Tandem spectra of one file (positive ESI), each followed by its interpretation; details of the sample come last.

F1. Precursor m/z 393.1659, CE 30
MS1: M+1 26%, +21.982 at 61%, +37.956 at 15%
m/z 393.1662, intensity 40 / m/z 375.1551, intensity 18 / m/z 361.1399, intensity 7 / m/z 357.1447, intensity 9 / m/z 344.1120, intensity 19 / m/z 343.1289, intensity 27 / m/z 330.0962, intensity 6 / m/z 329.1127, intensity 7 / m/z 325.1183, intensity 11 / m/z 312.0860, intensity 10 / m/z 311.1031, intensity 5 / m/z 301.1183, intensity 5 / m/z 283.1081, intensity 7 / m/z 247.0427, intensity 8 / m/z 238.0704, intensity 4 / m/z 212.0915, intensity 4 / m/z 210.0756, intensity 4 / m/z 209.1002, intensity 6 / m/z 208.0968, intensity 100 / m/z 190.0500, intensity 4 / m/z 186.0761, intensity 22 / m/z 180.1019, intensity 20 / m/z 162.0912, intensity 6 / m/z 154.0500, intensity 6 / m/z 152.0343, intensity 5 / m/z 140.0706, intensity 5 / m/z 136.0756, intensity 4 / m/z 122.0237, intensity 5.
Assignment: Mass differences fit H2O to 375.1551. Candidate ion formulas, none certain: C19H25N2O7+ (score 0.86, explains 92%). Top candidate: [M+H]+ of C19H24N2O7. If C19H25N2O7+: peaks explained: 375.1551 C19H23N2O6+, 361.1399 C18H21N2O6+, 357.1447 C19H21N2O5+, 344.1120 C18H18NO6+, 343.1289 C18H19N2O5+, 330.0962 C17H16NO6+, 329.1127 C17H17N2O5+, 325.1183 C18H17N2O4+, 312.0860 C17H14NO5+, 311.1031 C17H15N2O4+, 301.1183 C16H17N2O4+, 283.1081 C16H15N2O3+, 208.0968 C11H14NO3+, 190.0500 C10H8NO3+, 186.0761 C8H12NO4+, 180.1019 C10H14NO2+, 162.0912 C10H12NO+, 154.0500 C7H8NO3+, 152.0343 C7H6NO3+, 140.0706 C7H10NO2+, 122.0237 C6H4NO2+. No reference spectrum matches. RT 2.3 min.

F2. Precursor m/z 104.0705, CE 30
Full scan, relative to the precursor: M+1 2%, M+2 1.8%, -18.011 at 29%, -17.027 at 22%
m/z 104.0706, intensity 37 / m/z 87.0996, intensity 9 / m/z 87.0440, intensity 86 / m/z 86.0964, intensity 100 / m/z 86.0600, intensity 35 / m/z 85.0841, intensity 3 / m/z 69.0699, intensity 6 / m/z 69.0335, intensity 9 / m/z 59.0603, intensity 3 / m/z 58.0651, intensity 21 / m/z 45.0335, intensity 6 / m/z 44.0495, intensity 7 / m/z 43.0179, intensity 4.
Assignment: [M+H]+ of C4H9NO2, probably gamma-Aminobutyric acid, NCCCC(=O)O. Class: Carboxylic acids and derivatives. Estimated probability 0.83. RT 2.3 min.
Peak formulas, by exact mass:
- m/z 43.0179 C2H3O+ (loss of C2H7NO)
- m/z 44.0495 C2H6N+ (loss of C2H4O2)
- m/z 45.0335 C2H5O+ (loss of C2H5NO)
- m/z 58.0651 C3H8N+ (loss of CH2O2)
- m/z 69.0335 C4H5O+ (loss of H2O + NH3)
- m/z 86.0600 C4H8NO+ (loss of H2O)
- m/z 87.0440 C4H7O2+ (loss of NH3)
- m/z 104.0706 C4H10NO2+ (precursor)
Ranked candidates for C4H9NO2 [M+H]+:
- 83% gamma-Aminobutyric acid, NCCCC(=O)O
- 17% something else

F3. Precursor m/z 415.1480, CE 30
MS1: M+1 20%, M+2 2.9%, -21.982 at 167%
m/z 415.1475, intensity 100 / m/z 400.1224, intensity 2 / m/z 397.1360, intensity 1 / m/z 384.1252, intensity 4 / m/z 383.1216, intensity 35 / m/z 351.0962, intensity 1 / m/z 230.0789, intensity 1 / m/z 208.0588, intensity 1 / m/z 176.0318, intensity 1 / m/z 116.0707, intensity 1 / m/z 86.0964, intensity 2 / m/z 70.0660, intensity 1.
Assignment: Mass differences fit CH4O to 383.1216. By mass alone: 86.0964 C5H12N+. Candidate ion formulas, none certain: C19H24N2NaO7+ (score 0.14, explains 69%). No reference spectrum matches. RT 2.3 min.

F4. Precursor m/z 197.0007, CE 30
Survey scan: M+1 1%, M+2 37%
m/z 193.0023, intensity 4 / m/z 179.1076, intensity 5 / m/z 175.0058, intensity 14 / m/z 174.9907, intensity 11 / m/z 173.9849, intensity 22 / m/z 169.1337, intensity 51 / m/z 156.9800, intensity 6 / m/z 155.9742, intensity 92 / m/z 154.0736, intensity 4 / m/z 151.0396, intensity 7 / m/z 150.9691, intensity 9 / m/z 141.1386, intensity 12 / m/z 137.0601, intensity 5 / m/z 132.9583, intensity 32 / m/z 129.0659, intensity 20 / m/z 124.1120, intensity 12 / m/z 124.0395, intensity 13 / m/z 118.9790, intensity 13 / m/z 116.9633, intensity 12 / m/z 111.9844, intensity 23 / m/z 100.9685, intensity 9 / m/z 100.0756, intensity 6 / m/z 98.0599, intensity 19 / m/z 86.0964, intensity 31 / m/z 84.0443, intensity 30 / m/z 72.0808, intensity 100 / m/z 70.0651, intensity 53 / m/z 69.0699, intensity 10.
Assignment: Reads as inorganic or metal-containing ion. A better scan would help confirm this. Estimated probability 0.78. RT 2.4 min.

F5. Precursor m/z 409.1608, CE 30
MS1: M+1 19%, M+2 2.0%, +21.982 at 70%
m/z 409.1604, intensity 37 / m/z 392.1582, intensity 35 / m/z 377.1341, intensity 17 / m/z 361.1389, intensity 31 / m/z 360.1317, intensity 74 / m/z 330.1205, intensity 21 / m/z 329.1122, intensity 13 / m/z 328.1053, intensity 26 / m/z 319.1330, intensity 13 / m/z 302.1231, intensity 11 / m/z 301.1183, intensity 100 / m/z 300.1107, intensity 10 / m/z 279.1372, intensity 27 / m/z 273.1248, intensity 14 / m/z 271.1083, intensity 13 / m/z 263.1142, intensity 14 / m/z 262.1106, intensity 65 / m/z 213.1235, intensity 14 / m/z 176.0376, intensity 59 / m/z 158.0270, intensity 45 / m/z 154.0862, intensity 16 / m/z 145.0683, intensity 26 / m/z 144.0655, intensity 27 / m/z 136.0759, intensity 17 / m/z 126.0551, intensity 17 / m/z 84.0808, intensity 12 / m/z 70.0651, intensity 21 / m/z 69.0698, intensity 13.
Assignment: Mass differences fit CH4O to 377.1341. By mass alone: 154.0862 C8H12NO2+, 144.0655 C6H10NO3+, 136.0759 C8H10NO+, 126.0551 C6H8NO2+, 84.0808 C5H10N+, 70.0651 C4H8N+, 69.0698 C5H9+. No formula scored well. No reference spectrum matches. RT 2.4 min.

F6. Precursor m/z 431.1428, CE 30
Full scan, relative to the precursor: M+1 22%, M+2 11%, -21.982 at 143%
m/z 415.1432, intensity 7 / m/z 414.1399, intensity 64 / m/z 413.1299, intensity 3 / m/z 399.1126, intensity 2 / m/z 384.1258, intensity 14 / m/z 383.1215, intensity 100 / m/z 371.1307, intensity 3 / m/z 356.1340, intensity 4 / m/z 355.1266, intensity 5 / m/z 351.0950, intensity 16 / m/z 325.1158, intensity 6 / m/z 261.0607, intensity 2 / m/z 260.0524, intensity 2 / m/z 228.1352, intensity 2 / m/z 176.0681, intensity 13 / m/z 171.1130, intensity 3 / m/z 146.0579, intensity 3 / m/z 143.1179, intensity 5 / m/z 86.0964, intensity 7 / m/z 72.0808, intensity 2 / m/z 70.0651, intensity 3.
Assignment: By mass alone: 143.1179 C7H15N2O+, 86.0964 C5H12N+. Candidate ion formulas, none certain: C19H24N2NaO8+ (score 0.50, explains 81%). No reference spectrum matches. RT 2.4 min.

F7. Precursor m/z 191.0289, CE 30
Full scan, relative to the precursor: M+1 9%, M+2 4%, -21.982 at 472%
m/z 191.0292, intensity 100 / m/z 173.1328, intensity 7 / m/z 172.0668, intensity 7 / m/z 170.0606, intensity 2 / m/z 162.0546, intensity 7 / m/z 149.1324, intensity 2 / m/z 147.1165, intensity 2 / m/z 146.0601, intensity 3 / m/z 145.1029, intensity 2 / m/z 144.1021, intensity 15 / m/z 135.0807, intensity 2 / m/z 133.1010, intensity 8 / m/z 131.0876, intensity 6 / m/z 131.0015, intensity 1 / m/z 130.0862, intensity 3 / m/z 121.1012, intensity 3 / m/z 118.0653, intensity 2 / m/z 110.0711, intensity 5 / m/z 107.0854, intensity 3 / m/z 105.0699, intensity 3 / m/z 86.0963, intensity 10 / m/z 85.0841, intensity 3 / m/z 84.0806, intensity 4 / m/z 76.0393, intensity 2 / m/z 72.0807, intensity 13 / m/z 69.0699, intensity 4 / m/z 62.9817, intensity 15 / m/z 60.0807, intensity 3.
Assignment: By mass alone: 76.0393 C2H6NO2+. No formula scored well. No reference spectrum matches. RT 2.4 min.

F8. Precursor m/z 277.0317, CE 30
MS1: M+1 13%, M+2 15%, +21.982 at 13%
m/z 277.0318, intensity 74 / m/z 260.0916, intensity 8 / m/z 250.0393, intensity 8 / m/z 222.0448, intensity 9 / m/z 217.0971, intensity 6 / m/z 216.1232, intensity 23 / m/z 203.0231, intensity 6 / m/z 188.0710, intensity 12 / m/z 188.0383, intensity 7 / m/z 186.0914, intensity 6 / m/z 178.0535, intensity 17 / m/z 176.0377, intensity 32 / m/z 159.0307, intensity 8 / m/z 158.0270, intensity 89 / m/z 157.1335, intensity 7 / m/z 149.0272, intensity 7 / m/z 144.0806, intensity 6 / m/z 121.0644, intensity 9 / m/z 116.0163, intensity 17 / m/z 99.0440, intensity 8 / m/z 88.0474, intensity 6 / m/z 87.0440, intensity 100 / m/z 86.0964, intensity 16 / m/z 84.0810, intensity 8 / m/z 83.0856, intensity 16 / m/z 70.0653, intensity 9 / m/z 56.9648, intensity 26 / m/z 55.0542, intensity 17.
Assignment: By mass alone: 121.0644 C8H9O+, 99.0440 C5H7O2+, 87.0440 C4H7O2+, 70.0653 C4H8N+, 55.0542 C4H7+. No formula scored well. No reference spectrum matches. RT 2.4 min.

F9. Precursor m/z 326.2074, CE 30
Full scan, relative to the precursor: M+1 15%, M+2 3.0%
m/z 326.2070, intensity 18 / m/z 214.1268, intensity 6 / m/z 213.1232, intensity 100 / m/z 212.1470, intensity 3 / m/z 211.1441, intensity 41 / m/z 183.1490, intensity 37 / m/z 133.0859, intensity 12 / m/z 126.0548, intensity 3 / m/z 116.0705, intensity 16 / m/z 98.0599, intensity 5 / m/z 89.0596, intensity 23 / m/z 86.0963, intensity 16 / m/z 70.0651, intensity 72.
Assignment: [M+H]+ of C16H27N3O4; a weak lead is Ile-Pro-Pro, CCC(C)C(N)C(=O)N1CCCC1C(=O)N1CCCC1C(=O)O or something close to it. Class: Polypeptides. Estimated probability 0.55. RT 2.4 min.
Peak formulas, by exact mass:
- m/z 70.0651 C4H8N+
- m/z 86.0963 C5H12N+
- m/z 98.0599 C5H8NO+
- m/z 116.0705 C5H10NO2+
- m/z 183.1490 C10H19N2O+ (loss of C6H9NO3)
- m/z 211.1441 C11H19N2O2+ (loss of C5H9NO2)
- m/z 213.1232 C10H17N2O3+ (loss of C6H11NO)
- m/z 326.2070 C16H28N3O4+ (precursor)
Ranked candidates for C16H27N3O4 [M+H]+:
- 55% Ile-Pro-Pro, CCC(C)C(N)C(=O)N1CCCC1C(=O)N1CCCC1C(=O)O
- 13% Leu-Pro-Pro, CC(C)CC(N)C(=O)N1CCCC1C(=O)N1CCCC1C(=O)O
- 32% something else

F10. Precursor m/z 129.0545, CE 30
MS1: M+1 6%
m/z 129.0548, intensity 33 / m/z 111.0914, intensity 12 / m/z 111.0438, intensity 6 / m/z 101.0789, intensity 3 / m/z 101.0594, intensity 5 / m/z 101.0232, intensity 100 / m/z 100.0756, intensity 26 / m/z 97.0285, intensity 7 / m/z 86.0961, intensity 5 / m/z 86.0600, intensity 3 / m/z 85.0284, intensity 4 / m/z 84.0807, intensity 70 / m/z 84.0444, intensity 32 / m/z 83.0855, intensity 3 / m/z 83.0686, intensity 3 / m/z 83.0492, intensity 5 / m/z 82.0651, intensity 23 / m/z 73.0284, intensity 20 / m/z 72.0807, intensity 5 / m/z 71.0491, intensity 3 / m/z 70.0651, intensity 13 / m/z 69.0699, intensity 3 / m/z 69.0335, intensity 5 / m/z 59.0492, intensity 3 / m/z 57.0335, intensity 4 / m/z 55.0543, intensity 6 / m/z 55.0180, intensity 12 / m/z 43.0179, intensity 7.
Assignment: Mass differences fit C2H4 to 101.0232. By mass alone: 111.0438 C6H7O2+, 101.0232 C4H5O3+, 97.0285 C5H5O2+, 84.0444 C4H6NO+, 83.0492 C5H7O+, 73.0284 C3H5O2+, 55.0543 C4H7+, 55.0180 C3H3O+, 43.0179 C2H3O+. No formula scored well. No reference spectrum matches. RT 2.4 min.

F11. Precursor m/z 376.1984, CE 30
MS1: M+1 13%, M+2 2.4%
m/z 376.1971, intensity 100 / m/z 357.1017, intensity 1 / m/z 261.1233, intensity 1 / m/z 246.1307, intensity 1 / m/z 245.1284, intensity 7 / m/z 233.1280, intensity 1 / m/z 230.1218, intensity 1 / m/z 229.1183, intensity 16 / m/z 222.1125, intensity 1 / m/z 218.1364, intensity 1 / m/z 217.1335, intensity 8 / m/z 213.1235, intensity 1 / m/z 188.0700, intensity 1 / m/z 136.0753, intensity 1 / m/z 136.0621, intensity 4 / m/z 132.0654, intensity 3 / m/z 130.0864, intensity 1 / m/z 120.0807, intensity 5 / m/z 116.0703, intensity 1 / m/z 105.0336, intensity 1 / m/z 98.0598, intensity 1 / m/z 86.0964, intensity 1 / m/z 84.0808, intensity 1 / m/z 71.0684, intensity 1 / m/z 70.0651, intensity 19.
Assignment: By mass alone: 136.0621 C5H6N5+, 132.0654 C5H10NO3+, 120.0807 C8H10N+, 86.0964 C5H12N+, 70.0651 C4H8N+. Candidate ion formulas, none certain: C18H26N5O4+ (score 0.09, explains 86%). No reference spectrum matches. RT 2.4 min.

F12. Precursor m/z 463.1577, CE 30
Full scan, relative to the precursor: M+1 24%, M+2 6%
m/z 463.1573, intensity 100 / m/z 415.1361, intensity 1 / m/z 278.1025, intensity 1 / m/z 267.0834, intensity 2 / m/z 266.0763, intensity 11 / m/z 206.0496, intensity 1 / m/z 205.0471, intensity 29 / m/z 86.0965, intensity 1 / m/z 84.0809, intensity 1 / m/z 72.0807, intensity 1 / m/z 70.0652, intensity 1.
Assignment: Tentatively COc1cc(C(O)C(CO)Oc2c(OC)cc(C(O)C(O)CO)cc2OC)ccc1O (C21H28O10, [M+Na]+). Estimated probability 0.60. RT 2.4 min.
Peak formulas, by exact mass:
- m/z 205.0471 C9H10NaO4+
- m/z 266.0763 C11H15NaO6+•
- m/z 267.0834 C11H16NaO6+ (loss of C10H12O4)
- m/z 463.1573 C21H28NaO10+ (precursor)
Ranked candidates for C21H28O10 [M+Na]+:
- 60% COc1cc(C(O)C(CO)Oc2c(OC)cc(C(O)C(O)CO)cc2OC)ccc1O
- 40% something else

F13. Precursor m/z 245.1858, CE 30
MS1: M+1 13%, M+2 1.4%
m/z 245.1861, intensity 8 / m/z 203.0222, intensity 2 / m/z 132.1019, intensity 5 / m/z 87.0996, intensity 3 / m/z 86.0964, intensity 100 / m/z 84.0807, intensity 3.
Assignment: [M+H]+ of C12H24N2O3; a weak lead is H-Leu-Ile-OH, CCC(C)C(NC(=O)C(N)CC(C)C)C(=O)O or something close to it. Class: Carboxylic acids and derivatives. Estimated probability 0.52. RT 2.4 min.
Peak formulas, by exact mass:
- m/z 86.0964 C5H12N+ (loss of C7H13NO3)
- m/z 132.1019 C6H14NO2+ (loss of C6H11NO)
- m/z 245.1861 C12H25N2O3+ (precursor)
Ranked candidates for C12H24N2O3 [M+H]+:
- 6% Isoleucylisoleucine, CCC(C)C(N)C(=O)NC(C(=O)O)C(C)CC
- 5% Leucylleucine, CC(C)CC(N)C(=O)NC(CC(C)C)C(=O)O
- 5% H-Leu-Ile-OH, CCC(C)C(NC(=O)C(N)CC(C)C)C(=O)O
- 4% H-Ile-Leu-OH, CCC(C)C(N)C(=O)NC(CC(C)C)C(=O)O
- 80% something else

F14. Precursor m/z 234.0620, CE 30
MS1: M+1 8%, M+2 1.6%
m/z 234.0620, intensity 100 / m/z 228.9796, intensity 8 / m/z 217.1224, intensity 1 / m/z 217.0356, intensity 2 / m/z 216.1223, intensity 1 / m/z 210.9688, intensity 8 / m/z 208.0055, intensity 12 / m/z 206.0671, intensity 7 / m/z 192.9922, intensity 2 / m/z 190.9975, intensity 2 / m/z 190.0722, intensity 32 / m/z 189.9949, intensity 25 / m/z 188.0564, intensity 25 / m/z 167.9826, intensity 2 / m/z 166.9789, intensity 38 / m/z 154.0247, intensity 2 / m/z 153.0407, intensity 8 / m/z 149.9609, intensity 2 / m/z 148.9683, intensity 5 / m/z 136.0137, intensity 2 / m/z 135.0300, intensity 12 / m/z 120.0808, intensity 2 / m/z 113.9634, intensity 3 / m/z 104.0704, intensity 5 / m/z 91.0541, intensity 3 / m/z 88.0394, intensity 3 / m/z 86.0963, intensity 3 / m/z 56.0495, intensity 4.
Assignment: Mass differences fit CO to 206.0671, CO2 to 190.0722, CH2O2 to 188.0564. By mass alone: 135.0300 C5H3N4O+, 104.0704 C4H10NO2+, 91.0541 C7H7+, 88.0394 C3H6NO2+, 86.0963 C5H12N+, 56.0495 C3H6N+. No formula scored well. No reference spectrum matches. RT 2.4 min.

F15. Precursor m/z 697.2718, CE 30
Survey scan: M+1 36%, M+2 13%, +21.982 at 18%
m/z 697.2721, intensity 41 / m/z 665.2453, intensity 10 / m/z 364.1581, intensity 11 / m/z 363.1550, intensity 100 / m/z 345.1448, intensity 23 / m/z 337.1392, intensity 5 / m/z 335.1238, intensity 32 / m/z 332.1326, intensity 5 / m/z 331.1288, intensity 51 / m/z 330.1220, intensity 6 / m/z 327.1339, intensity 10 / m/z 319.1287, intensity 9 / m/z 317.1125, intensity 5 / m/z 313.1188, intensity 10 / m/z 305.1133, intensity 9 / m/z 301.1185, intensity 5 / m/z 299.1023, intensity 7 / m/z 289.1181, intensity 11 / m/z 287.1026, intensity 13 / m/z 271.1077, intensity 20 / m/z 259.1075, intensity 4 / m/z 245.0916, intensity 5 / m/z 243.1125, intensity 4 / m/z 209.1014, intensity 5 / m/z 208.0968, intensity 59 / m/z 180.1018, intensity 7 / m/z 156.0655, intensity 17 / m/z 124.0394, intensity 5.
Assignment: By mass alone: 156.0655 C7H10NO3+, 124.0394 C6H6NO2+. Candidate ion formulas, none certain: C34H41N4O12+ (score 0.25, explains 100%). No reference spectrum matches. RT 2.4 min.

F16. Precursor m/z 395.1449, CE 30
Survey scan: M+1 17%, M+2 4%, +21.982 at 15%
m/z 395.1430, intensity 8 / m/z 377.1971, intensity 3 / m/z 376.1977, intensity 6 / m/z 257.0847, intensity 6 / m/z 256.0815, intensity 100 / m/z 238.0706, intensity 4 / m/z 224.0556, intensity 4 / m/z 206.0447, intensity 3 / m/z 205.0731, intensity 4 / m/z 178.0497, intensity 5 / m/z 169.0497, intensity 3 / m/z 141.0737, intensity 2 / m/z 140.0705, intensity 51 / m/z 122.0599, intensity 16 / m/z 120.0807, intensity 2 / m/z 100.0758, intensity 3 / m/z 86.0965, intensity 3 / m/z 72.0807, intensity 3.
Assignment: Candidate ion formulas, none certain: C18H23N2O8+ (score 0.75, explains 82%). Top candidate: [M+H]+ of C18H22N2O8. If C18H23N2O8+: assigned ions: 256.0815 C11H14NO6+, 178.0497 C9H8NO3+, 140.0705 C7H10NO2+, 122.0599 C7H8NO+. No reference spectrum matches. RT 2.4 min.

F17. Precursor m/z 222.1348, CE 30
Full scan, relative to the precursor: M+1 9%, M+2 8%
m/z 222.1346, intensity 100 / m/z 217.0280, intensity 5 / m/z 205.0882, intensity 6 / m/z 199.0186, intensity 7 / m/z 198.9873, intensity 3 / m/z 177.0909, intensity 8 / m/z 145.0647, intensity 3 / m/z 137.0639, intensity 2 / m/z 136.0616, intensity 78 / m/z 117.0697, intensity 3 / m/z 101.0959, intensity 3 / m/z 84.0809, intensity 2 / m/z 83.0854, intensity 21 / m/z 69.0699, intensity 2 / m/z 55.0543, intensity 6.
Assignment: Candidate ion formulas, none certain: C10H16N5O+ (score 0.50, explains 62%). If C10H16N5O+: main product ions: 136.0616 C5H6N5+, 101.0959 C6H13O+, 83.0854 C6H11+, 55.0543 C4H7+. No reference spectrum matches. RT 2.4 min.

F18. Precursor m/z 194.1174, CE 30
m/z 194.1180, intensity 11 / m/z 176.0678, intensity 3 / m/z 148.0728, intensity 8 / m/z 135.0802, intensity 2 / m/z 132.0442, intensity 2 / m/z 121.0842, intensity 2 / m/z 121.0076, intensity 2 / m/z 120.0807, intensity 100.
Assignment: [M+H]+ of C11H15NO2, probably Ethyl L-phenylalanate, CCOC(=O)C(N)Cc1ccccc1. Class: Carboxylic acids and derivatives. Estimated probability 0.79. The spectrum may be mixed. RT 2.5 min.
Peak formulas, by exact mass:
- m/z 120.0807 C8H10N+ phenylalanine immonium
- m/z 194.1180 C11H16NO2+ (precursor)
Ranked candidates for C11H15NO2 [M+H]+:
- 79% Ethyl L-phenylalanate, CCOC(=O)C(N)Cc1ccccc1
- 21% something else

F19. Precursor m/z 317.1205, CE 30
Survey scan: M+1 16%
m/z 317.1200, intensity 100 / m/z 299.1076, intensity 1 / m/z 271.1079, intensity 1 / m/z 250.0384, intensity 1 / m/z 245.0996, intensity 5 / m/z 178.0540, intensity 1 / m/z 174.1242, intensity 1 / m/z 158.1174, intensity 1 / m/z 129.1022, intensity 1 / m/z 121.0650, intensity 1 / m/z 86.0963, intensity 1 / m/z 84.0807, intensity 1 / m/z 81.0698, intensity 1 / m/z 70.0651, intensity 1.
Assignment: Candidate ion formulas, none certain: C10H17N6O6+ (score 0.75, explains 71%). Top candidate: [M+H]+ of C10H16N6O6. If C10H17N6O6+: fragments: 245.0996 C7H13N6O4+, 174.1242 C7H16N3O2+, 129.1022 C6H13N2O+, 86.0963 C5H12N+, 84.0807 C5H10N+, 81.0698 C6H9+, 70.0651 C4H8N+. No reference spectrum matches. RT 2.5 min.

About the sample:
Species: Medicago sativa (alfalfa silage)
MS platform: Thermo Orbitrap Exploris 120
Method: positive mode
Treatment: no inoculation (water spray control)
Material: alfalfa silage
Sample: chromatography: Reversed phase; Phenomenex Kinetex HILIC (50 x 2.1 mm, 2.6 μm); sample source: CK Silage; factor: No inoculation
Project: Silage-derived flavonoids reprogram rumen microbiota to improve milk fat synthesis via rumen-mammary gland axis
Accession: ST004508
